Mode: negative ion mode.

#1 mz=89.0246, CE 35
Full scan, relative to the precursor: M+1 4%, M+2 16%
59.0135 (0.22) [C2H3O2- loss of CH2O]  60.9928 (0.07) [CHO3- loss of C2H4]  85.8878 (0.04)  89.0241 (1.00) [C3H5O3- (precursor)]
-> C3H5O3-; most likely C3H6O3 as [M-H]-. No structure assigned. Confidence 0.85. Eluted at 532 s.
Chance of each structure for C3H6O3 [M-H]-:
- oxetane-2,2-diol, OC1(O)CCO1, p=0.26
- 3-hydroxypropionic acid, O=C(O)CCO, p=0.09
- 3-(hydroxymethyl)oxiran-2-ol, OCC1OC1O, p=0.09
- Methoxyacetic acid, COCC(=O)O, p=0.06
- none of these, p=0.50

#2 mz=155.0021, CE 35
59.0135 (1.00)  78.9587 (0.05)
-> Likely inorganic or metal-containing ion. A better scan would help confirm this. Confidence 0.76. Eluted at 532 s.

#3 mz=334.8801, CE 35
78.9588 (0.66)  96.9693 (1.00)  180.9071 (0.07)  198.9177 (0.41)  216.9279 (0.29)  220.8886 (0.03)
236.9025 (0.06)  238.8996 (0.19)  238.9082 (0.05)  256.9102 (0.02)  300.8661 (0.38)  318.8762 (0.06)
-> Likely inorganic or metal-containing ion. Confidence 0.80. Eluted at 532 s.

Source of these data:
Organism: Homo sapiens
Acquired on: Thermo Orbitrap Fusion Lumos Tribrid
This injection: material: pre-infusion CD19 CAR-T cells; clinical group: leukemia; method: HILIC negative mode; sample source: CAR-T cells; outcome: Short term responders
Title: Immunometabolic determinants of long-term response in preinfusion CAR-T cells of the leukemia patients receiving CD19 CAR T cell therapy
